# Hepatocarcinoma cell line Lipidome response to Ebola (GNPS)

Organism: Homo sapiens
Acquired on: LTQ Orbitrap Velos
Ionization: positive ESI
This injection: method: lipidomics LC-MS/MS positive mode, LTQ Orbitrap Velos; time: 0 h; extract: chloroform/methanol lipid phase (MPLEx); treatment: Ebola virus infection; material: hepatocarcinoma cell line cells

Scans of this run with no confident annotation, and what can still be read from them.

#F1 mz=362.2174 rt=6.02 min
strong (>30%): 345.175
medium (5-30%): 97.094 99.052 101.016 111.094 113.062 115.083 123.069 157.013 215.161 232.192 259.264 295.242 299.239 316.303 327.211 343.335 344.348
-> Composition C17H32NO7+; not identified further. This scan alone may not settle the call.

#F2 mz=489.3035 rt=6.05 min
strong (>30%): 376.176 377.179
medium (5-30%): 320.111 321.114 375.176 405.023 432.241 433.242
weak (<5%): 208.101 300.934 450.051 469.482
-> Ion formula probably C29H44O4P+. The selected precursor is its M+2 isotope peak.

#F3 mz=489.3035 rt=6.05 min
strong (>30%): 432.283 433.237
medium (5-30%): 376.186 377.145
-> Ion formula probably C29H44O4P+. The selected precursor is its M+2 isotope peak.

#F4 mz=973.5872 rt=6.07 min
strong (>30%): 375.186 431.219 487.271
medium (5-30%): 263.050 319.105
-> Ion formula probably C58H87O8P2+. This scan alone may not settle the call.

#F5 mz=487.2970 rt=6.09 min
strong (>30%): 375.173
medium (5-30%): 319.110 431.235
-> [M+H]+ of C29H43O4P; best candidate, uncertain: CC(C)(C)c1cc2c(c(C(C)(C)C)c1)OP(=O)(O)Oc1c(cc(C(C)(C)C)cc1C(C)(C)C)C2.
Possible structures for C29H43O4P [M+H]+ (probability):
CC(C)(C)c1cc2c(c(C(C)(C)C)c1)OP(=O)(O)Oc1c(cc(C(C)(C)C)cc1C(C)(C)C)C2 0.54
CC(C)(C)c1ccc2c(C(C)(C)C)c1Cc1c(C(C)(C)C)ccc(c1C(C)(C)C)OP(=O)(O)O2 0.04
COP1(=O)Oc2c(cc(C(C)(C)C)cc2C(C)(C)C)-c2cc(C(C)(C)C)cc(C(C)(C)C)c2O1 0.04
CC(C)(C)c1cc2c(c(C(C)(C)C)c1)Cc1c(cc(C(C)(C)C)cc1C(C)(C)C)OP(=O)(O)O2 0.04
not listed 0.34
Peaks:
431.235 = C25H36O4P+
375.173 = C21H28O4P+
319.110 = C17H20O4P+

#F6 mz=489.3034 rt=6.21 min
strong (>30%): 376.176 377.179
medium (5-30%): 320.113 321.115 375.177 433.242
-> Ion formula probably C29H44O4P+. The selected precursor is its M+2 isotope peak.

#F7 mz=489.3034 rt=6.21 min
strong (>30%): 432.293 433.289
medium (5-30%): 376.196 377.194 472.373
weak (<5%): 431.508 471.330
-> Ion formula probably C29H44O4P+. The selected precursor is its M+2 isotope peak.

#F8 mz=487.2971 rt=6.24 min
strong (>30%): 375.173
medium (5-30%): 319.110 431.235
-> [M+H]+ of C29H43O4P; best candidate, uncertain: CC(C)(C)c1cc2c(c(C(C)(C)C)c1)OP(=O)(O)Oc1c(cc(C(C)(C)C)cc1C(C)(C)C)C2. Class: Organic phosphoric acids and derivatives.
Possible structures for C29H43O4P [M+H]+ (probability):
CC(C)(C)c1cc2c(c(C(C)(C)C)c1)OP(=O)(O)Oc1c(cc(C(C)(C)C)cc1C(C)(C)C)C2 0.54
CC(C)(C)c1ccc2c(C(C)(C)C)c1Cc1c(C(C)(C)C)ccc(c1C(C)(C)C)OP(=O)(O)O2 0.04
COP1(=O)Oc2c(cc(C(C)(C)C)cc2C(C)(C)C)-c2cc(C(C)(C)C)cc(C(C)(C)C)c2O1 0.04
CC(C)(C)c1cc2c(c(C(C)(C)C)c1)Cc1c(cc(C(C)(C)C)cc1C(C)(C)C)OP(=O)(O)O2 0.04
not listed 0.34
Peaks:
431.235 = C25H36O4P+
375.173 = C21H28O4P+
319.110 = C17H20O4P+

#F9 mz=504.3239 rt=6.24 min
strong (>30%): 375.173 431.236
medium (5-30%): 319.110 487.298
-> Ion formula probably C29H47NO4P+.
Possible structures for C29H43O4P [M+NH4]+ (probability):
CC(C)(C)c1cc2c(c(C(C)(C)C)c1)OP(=O)(O)Oc1c(cc(C(C)(C)C)cc1C(C)(C)C)C2 0.47
not listed 0.53
Peaks:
487.298 = C29H44O4P+
431.236 = C25H36O4P+
375.173 = C21H28O4P+
319.110 = C17H20O4P+

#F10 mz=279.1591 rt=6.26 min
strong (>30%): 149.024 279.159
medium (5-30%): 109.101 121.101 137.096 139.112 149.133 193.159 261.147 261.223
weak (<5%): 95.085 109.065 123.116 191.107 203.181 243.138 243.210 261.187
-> Likely formula C16H22O4 ([M+H]+, ion C16H23O4+). Class: Benzene and substituted derivatives.
Possible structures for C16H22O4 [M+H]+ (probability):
Dibutyl phthalate, CCCCOC(=O)c1ccccc1C(=O)OCCCC 0.30
Diisobutyl phthalate, CC(C)COC(=O)c1ccccc1C(=O)OCC(C)C 0.07
Octyl hydrogen phthalate, CCCCCCCCOC(=O)c1ccccc1C(=O)O 0.06
MEHP, CCCCC(CC)COC(=O)c1ccccc1C(=O)O 0.06
not listed 0.51
Peaks:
279.159 = C16H23O4+ (precursor)
243.138 = C16H19O2+
193.159 = C13H21O+
191.107 = C12H15O2+
149.133 = C11H17+
149.024 = C8H5O3+
139.112 = C9H15O+
137.096 = C9H13O+
123.116 = C9H15+
121.101 = C9H13+
109.101 = C8H13+
109.065 = C7H9O+
95.085 = C7H11+

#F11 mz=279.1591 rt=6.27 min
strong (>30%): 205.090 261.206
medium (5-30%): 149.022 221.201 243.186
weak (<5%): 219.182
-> Likely formula C16H22O4 ([M+H]+, ion C16H23O4+). Much of the strong signal is not assigned to this ion.

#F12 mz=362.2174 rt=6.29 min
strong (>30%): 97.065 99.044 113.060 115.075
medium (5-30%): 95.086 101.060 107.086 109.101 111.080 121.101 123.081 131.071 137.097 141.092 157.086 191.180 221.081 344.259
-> Likely formula C17H28O7 ([M+NH4]+, ion C17H32NO7+).
Peaks:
191.180 = C14H23+
157.086 = C8H13O3+
141.092 = C8H13O2+
137.097 = C9H13O+
131.071 = C6H11O3+
123.081 = C8H11O+
121.101 = C9H13+
115.075 = C6H11O2+
113.060 = C6H9O2+
111.080 = C7H11O+
109.101 = C8H13+
107.086 = C8H11+
101.060 = C5H9O2+
99.044 = C5H7O2+
97.065 = C6H9O+
95.086 = C7H11+

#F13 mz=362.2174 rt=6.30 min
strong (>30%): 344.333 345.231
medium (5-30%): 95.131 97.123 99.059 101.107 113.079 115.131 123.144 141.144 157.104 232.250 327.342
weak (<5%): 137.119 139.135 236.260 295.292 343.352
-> Composition C17H32NO7+; not identified further. This scan alone may not settle the call. Much of the strong signal is not assigned to this ion.

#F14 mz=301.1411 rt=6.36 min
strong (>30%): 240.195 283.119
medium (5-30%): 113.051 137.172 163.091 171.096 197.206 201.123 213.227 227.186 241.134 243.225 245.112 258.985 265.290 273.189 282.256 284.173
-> Ion formula probably C16H22NaO4+. This scan alone may not settle the call. Much of the strong signal is not assigned to this ion.

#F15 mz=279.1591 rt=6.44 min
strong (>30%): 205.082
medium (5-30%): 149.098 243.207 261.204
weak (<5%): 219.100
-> Ion formula probably C16H23O4+. This scan alone may not settle the call. Much of the strong signal is not assigned to this ion.

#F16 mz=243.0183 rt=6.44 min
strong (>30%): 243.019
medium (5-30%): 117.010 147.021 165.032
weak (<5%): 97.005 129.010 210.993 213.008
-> Reads as calcium adduct ion (CaC9H10NO3Na+).

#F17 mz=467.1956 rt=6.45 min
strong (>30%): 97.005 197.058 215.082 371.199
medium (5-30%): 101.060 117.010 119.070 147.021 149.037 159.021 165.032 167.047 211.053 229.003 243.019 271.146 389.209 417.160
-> By mass alone: 119.070 C5H11O3+, 101.060 C5H9O2+. Formula: undetermined. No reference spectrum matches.

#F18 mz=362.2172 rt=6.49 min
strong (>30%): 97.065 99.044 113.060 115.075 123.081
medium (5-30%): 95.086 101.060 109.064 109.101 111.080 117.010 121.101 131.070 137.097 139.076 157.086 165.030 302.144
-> Likely formula C17H28O7 ([M+NH4]+, ion C17H32NO7+).
Peaks:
157.086 = C8H13O3+
139.076 = C8H11O2+
137.097 = C9H13O+
131.070 = C6H11O3+
123.081 = C8H11O+
121.101 = C9H13+
115.075 = C6H11O2+
113.060 = C6H9O2+
111.080 = C7H11O+
109.101 = C8H13+
109.064 = C7H9O+
101.060 = C5H9O2+
99.044 = C5H7O2+
97.065 = C6H9O+
95.086 = C7H11+

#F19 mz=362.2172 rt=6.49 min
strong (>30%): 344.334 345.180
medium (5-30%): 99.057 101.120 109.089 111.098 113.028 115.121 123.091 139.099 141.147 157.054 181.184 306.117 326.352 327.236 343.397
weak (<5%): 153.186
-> Composition C17H32NO7+; not identified further. This scan alone may not settle the call. Much of the strong signal is not assigned to this ion.

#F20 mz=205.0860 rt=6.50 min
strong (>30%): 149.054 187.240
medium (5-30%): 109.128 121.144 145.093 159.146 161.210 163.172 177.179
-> Composition C12H13O3+; not identified further. Possibly formed in the source. Much of the strong signal is not assigned to this ion.

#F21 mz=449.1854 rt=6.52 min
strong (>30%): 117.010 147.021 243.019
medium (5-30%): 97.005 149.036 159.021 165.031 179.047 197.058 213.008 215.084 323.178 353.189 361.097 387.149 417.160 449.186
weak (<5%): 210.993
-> Ion formula probably C20H35O7P2+.
Peaks:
449.186 = C20H35O7P2+ (precursor)
417.160 = C19H31O6P2+
387.149 = C18H29O5P2+
361.097 = C15H23O6P2+
353.189 = C19H30O4P+
323.178 = C18H28O3P+
243.019 = C6H13O6P2+
215.084 = C10H16O3P+
213.008 = C5H11O5P2+
210.993 = C5H9O5P2+
179.047 = C6H12O4P+
165.031 = C5H10O4P+
159.021 = C6H8O3P+
149.036 = C5H10O3P+
147.021 = C5H8O3P+
97.005 = CH6O3P+

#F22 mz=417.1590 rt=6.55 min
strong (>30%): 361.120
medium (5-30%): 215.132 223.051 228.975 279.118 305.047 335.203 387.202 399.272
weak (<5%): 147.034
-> Ion formula probably C19H31O6P2+. This scan alone may not settle the call. Much of the strong signal is not assigned to this ion.

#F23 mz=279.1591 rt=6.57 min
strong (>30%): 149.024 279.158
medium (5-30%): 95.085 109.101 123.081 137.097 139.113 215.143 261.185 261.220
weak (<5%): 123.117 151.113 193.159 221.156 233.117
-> Tentatively Dibutyl phthalate, CCCCOC(=O)c1ccccc1C(=O)OCCCC or a related isomer (C16H22O4, [M+H]+).
Possible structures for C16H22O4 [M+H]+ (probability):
Dibutyl phthalate, CCCCOC(=O)c1ccccc1C(=O)OCCCC 0.28
Butyl isobutyl phthalate, CCCCOC(=O)c1ccccc1C(=O)OCC(C)C 0.09
Diisobutyl phthalate, CC(C)COC(=O)c1ccccc1C(=O)OCC(C)C 0.04
Octyl hydrogen phthalate, CCCCCCCCOC(=O)c1ccccc1C(=O)O 0.03
not listed 0.56
Peaks:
279.158 = C16H23O4+ (precursor)
233.117 = C14H17O3+
215.143 = C15H19O+
193.159 = C13H21O+
151.113 = C10H15O+
149.024 = C8H5O3+
139.113 = C9H15O+
137.097 = C9H13O+
123.117 = C9H15+
123.081 = C8H11O+
109.101 = C8H13+
95.085 = C7H11+

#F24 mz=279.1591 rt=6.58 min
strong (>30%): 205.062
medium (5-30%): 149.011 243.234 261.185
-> Composition C16H23O4+; not identified further. This scan alone may not settle the call. Much of the strong signal is not assigned to this ion.

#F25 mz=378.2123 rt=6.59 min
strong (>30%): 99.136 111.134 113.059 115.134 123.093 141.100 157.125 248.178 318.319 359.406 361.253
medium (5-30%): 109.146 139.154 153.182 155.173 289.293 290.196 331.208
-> Ion formula probably C17H32NO8+. This scan alone may not settle the call. Much of the strong signal is not assigned to this ion.
